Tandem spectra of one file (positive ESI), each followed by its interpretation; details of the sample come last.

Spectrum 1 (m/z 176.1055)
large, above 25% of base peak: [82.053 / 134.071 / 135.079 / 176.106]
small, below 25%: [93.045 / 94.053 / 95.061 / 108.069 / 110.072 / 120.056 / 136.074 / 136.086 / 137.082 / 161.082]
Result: By mass alone: 134.071 C7H8N3+. Retention time: 6.5 min.

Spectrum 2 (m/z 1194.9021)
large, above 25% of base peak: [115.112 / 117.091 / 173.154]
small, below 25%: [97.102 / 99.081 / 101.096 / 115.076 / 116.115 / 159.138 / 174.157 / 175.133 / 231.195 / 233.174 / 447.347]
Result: By mass alone: 117.091 C6H13O2+, 115.112 C7H15O+, 115.076 C6H11O2+, 101.096 C6H13O+. Retention time: 6.5 min.

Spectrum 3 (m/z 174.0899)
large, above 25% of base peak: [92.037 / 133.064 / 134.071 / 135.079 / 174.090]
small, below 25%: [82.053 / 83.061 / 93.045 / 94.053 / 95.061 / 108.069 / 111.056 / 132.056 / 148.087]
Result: By mass alone: 134.071 C7H8N3+, 132.056 C7H6N3+, 95.061 C5H7N2+. Retention time: 6.6 min.

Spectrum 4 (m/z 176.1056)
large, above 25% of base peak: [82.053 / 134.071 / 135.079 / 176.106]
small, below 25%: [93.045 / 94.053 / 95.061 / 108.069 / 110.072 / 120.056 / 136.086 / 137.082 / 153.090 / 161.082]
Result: By mass alone: 134.071 C7H8N3+. Retention time: 6.7 min.

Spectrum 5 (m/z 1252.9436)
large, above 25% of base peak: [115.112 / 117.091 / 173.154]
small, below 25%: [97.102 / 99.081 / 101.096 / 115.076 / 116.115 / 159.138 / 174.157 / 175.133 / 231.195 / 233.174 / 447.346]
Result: By mass alone: 117.091 C6H13O2+, 115.112 C7H15O+, 115.076 C6H11O2+, 101.096 C6H13O+, 99.081 C6H11O+. Retention time: 6.7 min.

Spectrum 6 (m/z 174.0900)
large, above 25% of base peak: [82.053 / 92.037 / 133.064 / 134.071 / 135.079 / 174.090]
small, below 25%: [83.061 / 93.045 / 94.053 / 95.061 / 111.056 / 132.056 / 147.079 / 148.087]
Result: By mass alone: 134.071 C7H8N3+, 132.056 C7H6N3+, 95.061 C5H7N2+. Retention time: 6.7 min.

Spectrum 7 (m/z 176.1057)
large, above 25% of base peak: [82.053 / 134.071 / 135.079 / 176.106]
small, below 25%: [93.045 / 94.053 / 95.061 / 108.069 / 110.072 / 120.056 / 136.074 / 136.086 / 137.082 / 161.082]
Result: By mass alone: 137.082 C6H9N4+, 136.086 C7H10N3+, 134.071 C7H8N3+, 120.056 C6H6N3+. Retention time: 6.8 min.

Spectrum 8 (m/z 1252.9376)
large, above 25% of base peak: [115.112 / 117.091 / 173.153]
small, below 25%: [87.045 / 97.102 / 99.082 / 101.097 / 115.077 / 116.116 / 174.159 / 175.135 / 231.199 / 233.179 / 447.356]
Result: By mass alone: 117.091 C6H13O2+, 115.112 C7H15O+, 87.045 C4H7O2+. Retention time: 6.9 min.

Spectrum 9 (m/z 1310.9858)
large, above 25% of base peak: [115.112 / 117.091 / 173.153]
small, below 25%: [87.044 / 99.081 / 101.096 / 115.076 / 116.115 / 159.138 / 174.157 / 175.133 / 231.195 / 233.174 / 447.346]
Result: By mass alone: 117.091 C6H13O2+, 115.112 C7H15O+, 115.076 C6H11O2+, 101.096 C6H13O+, 99.081 C6H11O+. Retention time: 6.9 min.

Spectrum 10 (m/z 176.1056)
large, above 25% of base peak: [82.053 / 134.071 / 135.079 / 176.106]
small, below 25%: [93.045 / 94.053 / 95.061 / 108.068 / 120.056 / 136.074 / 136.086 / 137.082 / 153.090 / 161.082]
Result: By mass alone: 134.071 C7H8N3+, 120.056 C6H6N3+. Retention time: 6.9 min.

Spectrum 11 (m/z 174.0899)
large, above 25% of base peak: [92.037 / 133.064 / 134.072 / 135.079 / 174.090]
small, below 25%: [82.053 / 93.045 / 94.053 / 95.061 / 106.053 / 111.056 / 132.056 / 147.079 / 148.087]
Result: Precursor loses HCN to 147.079. By mass alone: 134.072 C7H8N3+, 132.056 C7H6N3+, 95.061 C5H7N2+. Retention time: 6.9 min.

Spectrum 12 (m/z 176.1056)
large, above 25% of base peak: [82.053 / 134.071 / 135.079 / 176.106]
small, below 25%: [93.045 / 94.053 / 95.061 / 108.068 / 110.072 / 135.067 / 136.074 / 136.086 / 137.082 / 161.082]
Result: By mass alone: 136.086 C7H10N3+, 134.071 C7H8N3+. Retention time: 7.0 min.

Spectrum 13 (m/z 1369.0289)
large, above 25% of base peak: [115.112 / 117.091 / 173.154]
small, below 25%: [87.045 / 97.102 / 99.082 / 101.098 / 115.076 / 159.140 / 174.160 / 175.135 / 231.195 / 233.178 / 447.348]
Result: By mass alone: 117.091 C6H13O2+, 115.112 C7H15O+, 115.076 C6H11O2+. Retention time: 7.1 min.

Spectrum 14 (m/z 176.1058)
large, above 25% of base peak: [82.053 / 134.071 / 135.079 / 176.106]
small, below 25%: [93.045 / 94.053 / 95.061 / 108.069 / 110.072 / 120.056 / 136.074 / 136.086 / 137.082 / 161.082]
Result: By mass alone: 136.086 C7H10N3+, 134.071 C7H8N3+, 120.056 C6H6N3+. Retention time: 7.3 min.

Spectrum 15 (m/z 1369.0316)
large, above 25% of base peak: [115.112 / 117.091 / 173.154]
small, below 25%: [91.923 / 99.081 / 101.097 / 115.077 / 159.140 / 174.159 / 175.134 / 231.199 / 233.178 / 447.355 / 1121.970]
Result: By mass alone: 117.091 C6H13O2+, 115.112 C7H15O+. Retention time: 7.3 min.

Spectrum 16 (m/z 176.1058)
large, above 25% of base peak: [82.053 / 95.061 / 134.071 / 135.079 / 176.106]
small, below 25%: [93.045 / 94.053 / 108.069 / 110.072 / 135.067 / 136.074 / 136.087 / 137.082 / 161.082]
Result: By mass alone: 136.087 C7H10N3+, 134.071 C7H8N3+. Retention time: 7.4 min.

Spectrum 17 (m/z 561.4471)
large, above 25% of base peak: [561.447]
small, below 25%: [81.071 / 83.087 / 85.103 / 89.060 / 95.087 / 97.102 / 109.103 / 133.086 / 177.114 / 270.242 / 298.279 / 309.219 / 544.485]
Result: By mass alone: 89.060 C4H9O2+. Retention time: 7.5 min.

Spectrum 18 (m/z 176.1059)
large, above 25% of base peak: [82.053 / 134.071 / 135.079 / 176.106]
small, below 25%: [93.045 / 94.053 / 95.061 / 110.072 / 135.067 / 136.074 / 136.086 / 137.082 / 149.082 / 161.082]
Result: By mass alone: 136.086 C7H10N3+, 134.071 C7H8N3+. Retention time: 7.5 min.

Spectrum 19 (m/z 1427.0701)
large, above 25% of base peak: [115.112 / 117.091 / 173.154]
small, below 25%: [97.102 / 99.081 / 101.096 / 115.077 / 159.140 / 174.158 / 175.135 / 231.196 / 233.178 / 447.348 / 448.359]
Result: By mass alone: 117.091 C6H13O2+, 115.112 C7H15O+, 101.096 C6H13O+. Retention time: 7.6 min.

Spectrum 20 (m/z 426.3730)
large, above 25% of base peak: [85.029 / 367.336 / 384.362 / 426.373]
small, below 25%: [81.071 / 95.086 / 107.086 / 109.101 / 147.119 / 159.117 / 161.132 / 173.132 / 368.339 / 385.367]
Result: Precursor loses C2H2O to 384.362. By mass alone: 173.132 C13H17+, 161.132 C12H17+, 159.117 C12H15+, 109.101 C8H13+, 107.086 C8H11+, 95.086 C7H11+, 85.029 C4H5O2+, 81.071 C6H9+. Retention time: 7.6 min.

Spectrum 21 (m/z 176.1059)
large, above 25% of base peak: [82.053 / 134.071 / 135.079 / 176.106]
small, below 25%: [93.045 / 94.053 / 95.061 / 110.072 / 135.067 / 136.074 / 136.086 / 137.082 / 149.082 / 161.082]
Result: By mass alone: 136.086 C7H10N3+, 134.071 C7H8N3+. Retention time: 7.7 min.

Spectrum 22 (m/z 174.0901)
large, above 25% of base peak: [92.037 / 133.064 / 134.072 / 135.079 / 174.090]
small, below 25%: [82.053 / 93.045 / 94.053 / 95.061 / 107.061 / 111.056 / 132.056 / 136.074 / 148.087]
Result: By mass alone: 134.072 C7H8N3+, 132.056 C7H6N3+, 107.061 C6H7N2+. Retention time: 7.7 min.

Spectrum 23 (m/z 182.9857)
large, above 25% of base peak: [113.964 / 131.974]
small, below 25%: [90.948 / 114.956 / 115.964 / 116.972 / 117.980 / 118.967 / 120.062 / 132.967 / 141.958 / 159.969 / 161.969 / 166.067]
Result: Reads as inorganic or metal-containing ion. (p = 0.80). Retention time: 7.8 min.

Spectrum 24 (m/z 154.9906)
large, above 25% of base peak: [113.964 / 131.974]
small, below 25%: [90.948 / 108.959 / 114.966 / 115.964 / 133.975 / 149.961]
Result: Reads as inorganic or metal-containing ion. (p = 0.80). Retention time: 7.8 min.

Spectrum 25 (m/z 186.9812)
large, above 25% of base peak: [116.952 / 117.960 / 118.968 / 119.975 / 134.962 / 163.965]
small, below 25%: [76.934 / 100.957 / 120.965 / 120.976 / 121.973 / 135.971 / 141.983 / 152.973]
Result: Reads as inorganic or metal-containing ion. (p = 0.80). Retention time: 7.8 min.

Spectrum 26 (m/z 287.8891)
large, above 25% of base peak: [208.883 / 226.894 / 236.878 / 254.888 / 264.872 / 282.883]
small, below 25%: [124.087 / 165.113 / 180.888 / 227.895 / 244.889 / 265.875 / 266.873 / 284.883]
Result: Reads as inorganic or metal-containing ion. (p = 0.80). Retention time: 7.8 min.

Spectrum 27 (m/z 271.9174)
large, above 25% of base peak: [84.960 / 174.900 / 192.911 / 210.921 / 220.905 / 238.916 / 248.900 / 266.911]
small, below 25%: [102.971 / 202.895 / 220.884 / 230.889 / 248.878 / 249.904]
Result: Reads as inorganic or metal-containing ion. (p = 0.80). Retention time: 7.9 min.

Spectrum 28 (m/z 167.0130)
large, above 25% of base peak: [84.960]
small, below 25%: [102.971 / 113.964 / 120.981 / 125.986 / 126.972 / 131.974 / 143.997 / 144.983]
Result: Reads as inorganic or metal-containing ion. (p = 0.80). Retention time: 7.9 min.

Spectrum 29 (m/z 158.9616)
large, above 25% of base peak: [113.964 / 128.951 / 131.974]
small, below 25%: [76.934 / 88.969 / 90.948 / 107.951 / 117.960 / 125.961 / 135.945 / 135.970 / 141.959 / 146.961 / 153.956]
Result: Reads as inorganic or metal-containing ion. (p = 0.80). Retention time: 7.9 min.

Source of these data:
Study organism: Homo sapiens
Instrument: Q Exactive
Preparation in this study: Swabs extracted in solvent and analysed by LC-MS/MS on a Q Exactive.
Material: car surface swab
Area: driver
Data set: MS Group 3 through 3
Repository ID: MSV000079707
